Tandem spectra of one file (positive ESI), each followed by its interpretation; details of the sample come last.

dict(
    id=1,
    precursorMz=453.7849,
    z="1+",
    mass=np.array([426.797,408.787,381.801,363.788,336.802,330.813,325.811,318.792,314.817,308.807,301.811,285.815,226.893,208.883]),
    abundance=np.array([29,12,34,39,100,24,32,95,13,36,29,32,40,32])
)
Reads as inorganic or metal-containing ion. Confidence 0.80. RT 8.7 min.

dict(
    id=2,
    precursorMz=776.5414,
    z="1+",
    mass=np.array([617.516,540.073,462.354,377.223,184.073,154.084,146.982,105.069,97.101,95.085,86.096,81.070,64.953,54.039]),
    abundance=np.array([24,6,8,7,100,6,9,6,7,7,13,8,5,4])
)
A weak lead: PS 35:1, C41H78NO10P, [M+H]+. Confidence 0.68. RT 8.7 min.

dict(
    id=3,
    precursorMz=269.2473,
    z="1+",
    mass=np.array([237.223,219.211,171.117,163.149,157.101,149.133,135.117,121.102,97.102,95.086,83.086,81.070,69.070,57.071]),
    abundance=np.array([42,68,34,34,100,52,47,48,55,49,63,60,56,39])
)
Peaks explained: 219.211 C16H27+, 83.086 C6H11+. Composition C17H33O2+; not identified further. Confidence 1.00. RT 8.7 min.

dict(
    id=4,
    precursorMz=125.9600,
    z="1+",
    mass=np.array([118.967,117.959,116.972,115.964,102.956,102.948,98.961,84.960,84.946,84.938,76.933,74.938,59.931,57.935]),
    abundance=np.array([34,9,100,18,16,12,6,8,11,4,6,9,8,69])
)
Reads as inorganic or metal-containing ion. Confidence 0.80. RT 8.8 min.

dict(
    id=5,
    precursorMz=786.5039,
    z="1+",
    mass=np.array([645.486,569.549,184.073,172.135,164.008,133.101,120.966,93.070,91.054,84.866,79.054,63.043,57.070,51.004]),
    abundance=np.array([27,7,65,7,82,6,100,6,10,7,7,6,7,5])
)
Best ion formula, uncertain: C43H74NNaO8P+. Confidence 0.59. RT 8.8 min.

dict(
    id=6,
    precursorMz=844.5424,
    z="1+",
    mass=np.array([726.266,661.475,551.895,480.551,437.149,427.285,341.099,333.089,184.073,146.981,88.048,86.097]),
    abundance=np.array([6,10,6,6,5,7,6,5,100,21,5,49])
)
Best ion formula, uncertain: C46H80NNaO9P+. Confidence 0.64. RT 8.8 min.

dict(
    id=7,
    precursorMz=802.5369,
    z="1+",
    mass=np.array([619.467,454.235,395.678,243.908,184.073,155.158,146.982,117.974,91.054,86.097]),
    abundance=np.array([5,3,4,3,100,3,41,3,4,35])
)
Fragment formulas: 146.982 C2H5NaO4P+, 86.097 C5H12N+. Best ion formula, uncertain: C44H78NNaO8P+. Confidence 0.87. RT 8.9 min.

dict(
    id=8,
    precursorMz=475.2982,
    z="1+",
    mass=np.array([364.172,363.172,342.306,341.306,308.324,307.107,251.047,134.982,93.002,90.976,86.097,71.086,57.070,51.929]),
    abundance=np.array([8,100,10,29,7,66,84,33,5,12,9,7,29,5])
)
[M+H]+ of C28H43O4P; best candidate, uncertain: bis(2,4-ditert-butylphenyl) hydrogen phosphate, CC(C)(C)c1ccc(OP(=O)(O)Oc2ccc(C(C)(C)C)cc2C(C)(C)C)c(C(C)(C)C)c1. A better scan would help confirm this. Confidence 0.52. RT 8.9 min.
Possible structures for C28H43O4P [M+H]+ (probability): bis(2,4-ditert-butylphenyl) hydrogen phosphate, CC(C)(C)c1ccc(OP(=O)(O)Oc2ccc(C(C)(C)C)cc2C(C)(C)C)c(C(C)(C)C)c1 (0.52); other (0.48)

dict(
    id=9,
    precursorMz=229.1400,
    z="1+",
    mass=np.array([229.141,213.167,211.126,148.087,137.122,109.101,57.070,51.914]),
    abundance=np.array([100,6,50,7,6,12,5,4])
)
Fragments with one fitting formula: 57.070 C4H9+. RT 9.0 min.

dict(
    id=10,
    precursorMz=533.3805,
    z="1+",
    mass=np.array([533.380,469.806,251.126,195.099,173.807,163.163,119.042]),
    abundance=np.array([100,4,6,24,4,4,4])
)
Best ion formula, uncertain: C30H54NaO6+. RT 9.0 min.

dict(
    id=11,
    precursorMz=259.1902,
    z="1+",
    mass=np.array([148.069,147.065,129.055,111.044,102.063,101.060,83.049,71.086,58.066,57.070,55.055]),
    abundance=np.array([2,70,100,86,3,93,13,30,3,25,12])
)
[M+H]+ of C14H26O4; probably Mono(2-ethylhexyl) adipate, CCCCC(CC)COC(=O)CCCCC(=O)O or a near isomer. Confidence 0.83. RT 9.0 min.
Possible structures for C14H26O4 [M+H]+ (probability): Mono(2-ethylhexyl) adipate, CCCCC(CC)COC(=O)CCCCC(=O)O (0.40); Diisobutyl adipate, CC(C)COC(=O)CCCCC(=O)OCC(C)C (0.04); other (0.56)

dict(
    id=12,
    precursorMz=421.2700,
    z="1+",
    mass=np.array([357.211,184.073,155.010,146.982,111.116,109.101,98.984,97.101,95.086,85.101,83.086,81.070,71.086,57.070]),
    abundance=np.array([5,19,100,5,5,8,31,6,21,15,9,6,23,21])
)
Fragment formulas: 155.010 C3H8O5P+, 98.984 H4O4P+. Best ion formula, uncertain: C21H42O6P+. Confidence 0.74. RT 9.0 min.
Possible structures for C21H41O6P [M+H]+ (probability): CPA(18:0/0:0), CCCCCCCCCCCCCCCCCC(=O)OCC1COP(=O)(O)O1 (0.41); other (0.59)

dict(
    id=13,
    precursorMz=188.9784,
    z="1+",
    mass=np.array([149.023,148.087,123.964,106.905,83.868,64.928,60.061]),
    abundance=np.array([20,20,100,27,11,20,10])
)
Reads as inorganic or metal-containing ion. Confidence 0.80. RT 9.1 min.

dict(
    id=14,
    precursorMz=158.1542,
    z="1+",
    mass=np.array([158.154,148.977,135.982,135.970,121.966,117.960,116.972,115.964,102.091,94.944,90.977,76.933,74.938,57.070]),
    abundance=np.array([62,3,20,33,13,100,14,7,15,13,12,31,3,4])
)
Ion C9H20NO+, likely [M+H]+ of C9H19NO; structure open. Much of the strong signal is not assigned to this ion. RT 9.2 min.

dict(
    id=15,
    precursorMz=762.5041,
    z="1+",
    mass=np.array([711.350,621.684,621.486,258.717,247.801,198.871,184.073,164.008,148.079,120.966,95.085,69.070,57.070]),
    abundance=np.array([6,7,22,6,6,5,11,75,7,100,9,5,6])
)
Composition C41H74NNaO8P+; not identified further. This ion alone may not settle the call. Confidence 0.97. RT 9.3 min.

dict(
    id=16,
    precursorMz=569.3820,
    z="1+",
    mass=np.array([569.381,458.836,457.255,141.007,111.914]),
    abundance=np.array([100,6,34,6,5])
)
Ion C33H54NaO6+, likely [M+Na]+ of C33H54O6; structure open. Confidence 0.75. RT 10.2 min.
Possible structures for C33H54O6 [M+Na]+ (probability): Tris(2-ethylhexyl)trimellitate, CCCCC(CC)COC(=O)c1ccc(C(=O)OCC(CC)CCCC)c(C(=O)OCC(CC)CCCC)c1 (0.46); trioctyl benzene-1,2,4-tricarboxylate, CCCCCCCCOC(=O)c1ccc(C(=O)OCCCCCCCC)c(C(=O)OCCCCCCCC)c1 (0.11); trioctan-2-yl benzene-1,2,4-tricarboxylate, CCCCCCC(C)OC(=O)c1ccc(C(=O)OC(C)CCCCCC)c(C(=O)OC(C)CCCCCC)c1 (0.09); trioctan-3-yl benzene-1,2,4-tricarboxylate, CCCCCC(CC)OC(=O)c1ccc(C(=O)OC(CC)CCCCC)c(C(=O)OC(CC)CCCCC)c1 (0.06); tris(6-methylheptyl) benzene-1,2,4-tricarboxylate, CC(C)CCCCCOC(=O)c1ccc(C(=O)OCCCCCC(C)C)c(C(=O)OCCCCCC(C)C)c1 (0.05); other (0.23)

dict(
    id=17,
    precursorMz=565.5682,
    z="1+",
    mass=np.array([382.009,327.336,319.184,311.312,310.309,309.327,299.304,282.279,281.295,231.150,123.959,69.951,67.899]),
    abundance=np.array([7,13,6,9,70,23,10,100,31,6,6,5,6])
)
Fragment formulas: 310.309 C20H40NO+, 282.279 C18H36NO+. [M+H]+ of C36H72N2O2; probably N-[2-(hexadecanoylamino)ethyl]octadecanamide, CCCCCCCCCCCCCCCCCC(=O)NCCNC(=O)CCCCCCCCCCCCCCC or a near isomer. Confidence 0.73. RT 10.4 min.
Possible structures for C36H72N2O2 [M+H]+ (probability): N-[2-(hexadecanoylamino)ethyl]octadecanamide, CCCCCCCCCCCCCCCCCC(=O)NCCNC(=O)CCCCCCCCCCCCCCC (0.73); other (0.27)

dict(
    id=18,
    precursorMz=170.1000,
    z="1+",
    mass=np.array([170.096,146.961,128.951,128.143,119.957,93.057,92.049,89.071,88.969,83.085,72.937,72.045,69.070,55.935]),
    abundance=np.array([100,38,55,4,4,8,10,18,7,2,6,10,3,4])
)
Fragments with one fitting formula: 89.071 C3H9N2O+. RT 11.7 min.

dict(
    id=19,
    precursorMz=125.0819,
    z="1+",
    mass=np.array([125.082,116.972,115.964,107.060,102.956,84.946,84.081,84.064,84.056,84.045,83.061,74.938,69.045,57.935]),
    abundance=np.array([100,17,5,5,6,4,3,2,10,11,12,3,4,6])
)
Fragments with one fitting formula: 84.056 C3H6N3+, 84.045 C4H6NO+, 83.061 C4H7N2+. Commonly read as 84.045 (glutamate or glutamine fragment), though other structures fit. RT 11.7 min.

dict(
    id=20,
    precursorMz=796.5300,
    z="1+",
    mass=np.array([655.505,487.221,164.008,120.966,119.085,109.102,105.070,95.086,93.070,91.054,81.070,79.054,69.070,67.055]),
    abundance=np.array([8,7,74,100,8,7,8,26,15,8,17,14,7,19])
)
Fragments with one fitting formula: 95.086 C7H11+, 81.070 C6H9+, 67.055 C5H7+. RT 11.8 min.

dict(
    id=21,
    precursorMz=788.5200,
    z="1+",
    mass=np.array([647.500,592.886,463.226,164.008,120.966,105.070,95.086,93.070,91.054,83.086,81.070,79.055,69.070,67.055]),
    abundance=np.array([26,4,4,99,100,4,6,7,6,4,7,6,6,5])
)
Composition C43H76NNaO8P+; not identified further. RT 11.8 min.

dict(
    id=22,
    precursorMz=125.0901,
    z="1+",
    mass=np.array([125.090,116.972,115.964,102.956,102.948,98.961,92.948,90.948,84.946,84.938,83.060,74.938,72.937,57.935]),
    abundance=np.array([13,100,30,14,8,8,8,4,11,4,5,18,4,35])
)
Reads as inorganic or metal-containing ion. Confidence 0.80. RT 11.8 min.

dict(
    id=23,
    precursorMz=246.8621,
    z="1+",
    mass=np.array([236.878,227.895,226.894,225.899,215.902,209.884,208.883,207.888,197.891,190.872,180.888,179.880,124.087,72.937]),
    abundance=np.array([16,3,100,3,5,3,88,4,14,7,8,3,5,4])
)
Reads as inorganic or metal-containing ion. Confidence 0.80. RT 11.8 min.

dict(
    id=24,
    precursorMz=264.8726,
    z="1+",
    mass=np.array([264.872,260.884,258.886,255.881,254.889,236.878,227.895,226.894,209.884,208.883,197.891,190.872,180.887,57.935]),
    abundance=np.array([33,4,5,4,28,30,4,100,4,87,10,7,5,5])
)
Reads as inorganic or metal-containing ion. Confidence 0.80. RT 11.8 min.

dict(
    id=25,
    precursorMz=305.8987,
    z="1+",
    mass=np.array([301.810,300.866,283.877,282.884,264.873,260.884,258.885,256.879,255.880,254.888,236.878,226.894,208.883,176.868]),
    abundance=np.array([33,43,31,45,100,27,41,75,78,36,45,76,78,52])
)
Reads as inorganic or metal-containing ion. Confidence 0.65. RT 11.9 min.

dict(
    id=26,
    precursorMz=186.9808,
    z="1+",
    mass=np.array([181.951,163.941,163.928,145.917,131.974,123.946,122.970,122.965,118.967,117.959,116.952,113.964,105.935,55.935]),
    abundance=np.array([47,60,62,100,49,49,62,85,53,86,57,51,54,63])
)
Reads as inorganic or metal-containing ion. Confidence 0.80. RT 11.9 min.

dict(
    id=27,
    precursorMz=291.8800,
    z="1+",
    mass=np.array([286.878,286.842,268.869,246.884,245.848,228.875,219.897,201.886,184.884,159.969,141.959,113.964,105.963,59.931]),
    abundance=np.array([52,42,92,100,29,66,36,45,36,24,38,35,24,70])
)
Reads as inorganic or metal-containing ion. Confidence 0.80. RT 11.9 min.

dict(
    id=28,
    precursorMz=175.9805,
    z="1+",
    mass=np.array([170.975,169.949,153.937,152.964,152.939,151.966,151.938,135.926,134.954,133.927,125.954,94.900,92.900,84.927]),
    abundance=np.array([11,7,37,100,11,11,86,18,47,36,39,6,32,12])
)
Reads as inorganic or metal-containing ion. Confidence 0.80. RT 11.9 min.

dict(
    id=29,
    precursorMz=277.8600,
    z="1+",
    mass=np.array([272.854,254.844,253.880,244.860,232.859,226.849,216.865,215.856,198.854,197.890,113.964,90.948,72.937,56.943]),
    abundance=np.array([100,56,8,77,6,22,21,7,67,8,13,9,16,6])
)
Reads as inorganic or metal-containing ion. Confidence 0.80. RT 11.9 min.

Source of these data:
Source: Mus musculus
Mass spectrometer: Q Exactive
Sex: female
Extract: methanol-water (1:1)
Method: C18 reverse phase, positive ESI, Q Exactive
Material: kidney
Data set: ABX 3D Mouse Plates 17-21
MassIVE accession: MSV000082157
